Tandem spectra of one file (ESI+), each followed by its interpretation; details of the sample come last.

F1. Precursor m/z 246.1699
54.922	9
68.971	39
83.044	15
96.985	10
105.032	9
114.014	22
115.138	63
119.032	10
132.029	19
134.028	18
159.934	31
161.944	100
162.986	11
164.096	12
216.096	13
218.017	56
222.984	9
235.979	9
Ion formula probably C12H24NO4+. Much of the strong signal is not assigned to this ion. Retention time: 3471 s.

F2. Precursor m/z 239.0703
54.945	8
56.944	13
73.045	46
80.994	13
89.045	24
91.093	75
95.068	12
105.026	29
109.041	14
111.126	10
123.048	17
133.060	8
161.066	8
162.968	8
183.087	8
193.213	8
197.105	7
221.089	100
Ion formula probably C15H11O3+. A better scan would help confirm this. Much of the strong signal is not assigned to this ion. Retention time: 3471 s.

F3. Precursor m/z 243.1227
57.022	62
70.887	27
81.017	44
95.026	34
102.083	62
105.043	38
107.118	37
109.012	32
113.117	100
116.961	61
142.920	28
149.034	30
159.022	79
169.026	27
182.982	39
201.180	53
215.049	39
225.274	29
Ion formula probably C12H19O5+. This ion alone may not settle the call. Much of the strong signal is not assigned to this ion. Retention time: 3471 s.

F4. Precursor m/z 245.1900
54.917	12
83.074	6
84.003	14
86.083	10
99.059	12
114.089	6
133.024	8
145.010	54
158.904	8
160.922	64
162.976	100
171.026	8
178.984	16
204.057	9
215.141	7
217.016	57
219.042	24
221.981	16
Ion formula probably C17H25O+. This ion alone may not settle the call. Much of the strong signal is not assigned to this ion. Retention time: 3471 s.

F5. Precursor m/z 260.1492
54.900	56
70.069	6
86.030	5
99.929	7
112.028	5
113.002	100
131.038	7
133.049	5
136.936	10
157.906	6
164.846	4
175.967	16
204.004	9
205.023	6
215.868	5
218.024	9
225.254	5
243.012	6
Ion formula probably C12H22NO5+. Much of the strong signal is not assigned to this ion. Retention time: 3471 s.

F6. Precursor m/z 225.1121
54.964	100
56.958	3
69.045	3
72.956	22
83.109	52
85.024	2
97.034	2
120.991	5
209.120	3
The ion is C12H17O4+. A better scan would help confirm this. Much of the strong signal is not assigned to this ion. Retention time: 3471 s.

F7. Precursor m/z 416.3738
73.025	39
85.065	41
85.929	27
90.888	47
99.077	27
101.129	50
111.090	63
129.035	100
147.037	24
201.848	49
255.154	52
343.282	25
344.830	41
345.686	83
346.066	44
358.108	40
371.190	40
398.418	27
Ion formula probably C24H50NO4+. Much of the strong signal is not assigned to this ion. Retention time: 3471 s.

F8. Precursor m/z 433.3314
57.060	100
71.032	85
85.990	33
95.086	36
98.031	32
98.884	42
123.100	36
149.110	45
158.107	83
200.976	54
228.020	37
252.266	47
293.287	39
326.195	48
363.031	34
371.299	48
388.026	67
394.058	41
Ion formula probably C27H45O4+. Much of the strong signal is not assigned to this ion. Retention time: 3472 s.

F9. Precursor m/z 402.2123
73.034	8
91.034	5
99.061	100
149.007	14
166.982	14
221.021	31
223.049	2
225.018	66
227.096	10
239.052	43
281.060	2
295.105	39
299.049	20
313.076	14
Likely siloxane background ion. A better scan would help confirm this. Estimated probability 0.93. Retention time: 3472 s.

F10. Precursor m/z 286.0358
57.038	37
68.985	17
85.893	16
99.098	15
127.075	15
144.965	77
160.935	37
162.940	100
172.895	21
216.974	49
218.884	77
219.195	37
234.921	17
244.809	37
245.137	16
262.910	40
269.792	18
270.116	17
Likely inorganic or metal-containing ion. Estimated probability 0.65. Retention time: 3472 s.

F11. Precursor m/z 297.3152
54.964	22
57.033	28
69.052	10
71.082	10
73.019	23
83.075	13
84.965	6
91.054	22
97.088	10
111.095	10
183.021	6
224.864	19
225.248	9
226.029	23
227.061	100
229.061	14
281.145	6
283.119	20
No confident match or formula. Retention time: 3472 s.

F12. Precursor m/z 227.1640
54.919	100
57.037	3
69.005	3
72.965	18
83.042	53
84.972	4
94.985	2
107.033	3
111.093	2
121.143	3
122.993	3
The ion is C13H23O3+. A better scan would help confirm this. Much of the strong signal is not assigned to this ion. Retention time: 3472 s.

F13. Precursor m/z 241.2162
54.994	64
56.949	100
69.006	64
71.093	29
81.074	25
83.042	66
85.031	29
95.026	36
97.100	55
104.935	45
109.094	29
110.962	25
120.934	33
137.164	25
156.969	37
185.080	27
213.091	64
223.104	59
Ion formula probably C15H29O2+. Much of the strong signal is not assigned to this ion. Retention time: 3472 s.

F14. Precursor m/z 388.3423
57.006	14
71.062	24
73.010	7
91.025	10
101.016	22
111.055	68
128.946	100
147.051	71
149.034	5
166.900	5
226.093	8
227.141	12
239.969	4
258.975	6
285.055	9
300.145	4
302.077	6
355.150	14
Ion formula probably C22H46NO4+. A better scan would help confirm this. Much of the strong signal is not assigned to this ion. Retention time: 3472 s.

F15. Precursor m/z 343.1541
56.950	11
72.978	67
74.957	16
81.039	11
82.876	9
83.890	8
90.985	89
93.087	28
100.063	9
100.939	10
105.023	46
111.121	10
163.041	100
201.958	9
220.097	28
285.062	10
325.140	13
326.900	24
Ion formula probably C20H23O5+. Much of the strong signal is not assigned to this ion. Retention time: 3472 s.

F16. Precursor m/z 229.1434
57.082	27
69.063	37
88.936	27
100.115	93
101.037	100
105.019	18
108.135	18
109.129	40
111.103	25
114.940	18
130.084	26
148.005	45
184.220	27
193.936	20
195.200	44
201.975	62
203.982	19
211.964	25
Ion formula probably C12H21O4+. This ion alone may not settle the call. Much of the strong signal is not assigned to this ion. Retention time: 3472 s.

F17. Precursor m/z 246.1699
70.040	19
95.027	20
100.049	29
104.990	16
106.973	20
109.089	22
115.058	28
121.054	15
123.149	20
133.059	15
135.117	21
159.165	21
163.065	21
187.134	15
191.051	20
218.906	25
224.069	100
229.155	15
Ion formula probably C12H24NO4+. Much of the strong signal is not assigned to this ion. Retention time: 3472 s.

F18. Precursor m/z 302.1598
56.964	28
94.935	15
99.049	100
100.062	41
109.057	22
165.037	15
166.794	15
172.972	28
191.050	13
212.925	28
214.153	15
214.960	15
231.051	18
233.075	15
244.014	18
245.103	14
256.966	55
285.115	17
The ion is C14H24NO6+. A better scan would help confirm this. Much of the strong signal is not assigned to this ion. Retention time: 3472 s.

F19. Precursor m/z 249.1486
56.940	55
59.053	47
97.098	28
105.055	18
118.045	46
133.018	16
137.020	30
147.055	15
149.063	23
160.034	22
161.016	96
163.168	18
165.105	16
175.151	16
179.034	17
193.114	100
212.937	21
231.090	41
Ion formula probably C15H21O3+. Much of the strong signal is not assigned to this ion. Retention time: 3472 s.

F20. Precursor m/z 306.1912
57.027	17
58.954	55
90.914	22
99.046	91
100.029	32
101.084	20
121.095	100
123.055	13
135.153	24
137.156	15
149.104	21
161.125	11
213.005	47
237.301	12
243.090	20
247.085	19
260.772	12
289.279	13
Ion formula probably C14H28NO6+. A better scan would help confirm this. Much of the strong signal is not assigned to this ion. Retention time: 3473 s.

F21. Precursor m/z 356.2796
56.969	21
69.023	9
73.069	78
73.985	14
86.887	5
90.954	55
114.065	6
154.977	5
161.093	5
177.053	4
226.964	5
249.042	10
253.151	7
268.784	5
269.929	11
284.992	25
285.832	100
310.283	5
Ion formula probably C20H38NO4+. Much of the strong signal is not assigned to this ion. Retention time: 3473 s.

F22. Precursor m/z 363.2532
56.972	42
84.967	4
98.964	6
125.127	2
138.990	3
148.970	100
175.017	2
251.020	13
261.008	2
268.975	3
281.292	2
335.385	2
Ion formula probably C22H35O4+. A better scan would help confirm this. Much of the strong signal is not assigned to this ion. Retention time: 3473 s.

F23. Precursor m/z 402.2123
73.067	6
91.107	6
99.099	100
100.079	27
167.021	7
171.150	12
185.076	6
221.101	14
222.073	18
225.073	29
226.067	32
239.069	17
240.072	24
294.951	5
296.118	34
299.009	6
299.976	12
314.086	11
Ion formula probably C19H32NO8+. A better scan would help confirm this. Much of the strong signal is not assigned to this ion. Retention time: 3473 s.

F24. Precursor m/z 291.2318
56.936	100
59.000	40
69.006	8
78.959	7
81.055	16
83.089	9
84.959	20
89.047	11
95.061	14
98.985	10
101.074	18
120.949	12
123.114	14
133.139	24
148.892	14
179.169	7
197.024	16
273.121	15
Ion formula probably C19H31O2+. Much of the strong signal is not assigned to this ion. Retention time: 3473 s.

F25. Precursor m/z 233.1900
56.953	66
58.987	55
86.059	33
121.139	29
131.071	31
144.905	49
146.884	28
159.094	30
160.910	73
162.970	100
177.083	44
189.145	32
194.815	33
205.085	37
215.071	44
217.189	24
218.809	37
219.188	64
Ion formula probably C16H25O+. Much of the strong signal is not assigned to this ion. Retention time: 3473 s.

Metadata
Organism: Homo sapiens
MS platform: Orbitrap Eclipse
Method: MS/MS in quadrupole linear ion trap
Material: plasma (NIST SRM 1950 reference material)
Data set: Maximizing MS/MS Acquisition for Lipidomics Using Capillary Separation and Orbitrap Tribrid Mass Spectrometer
Tags: lipidomics, nanoLC, tribrid instrument
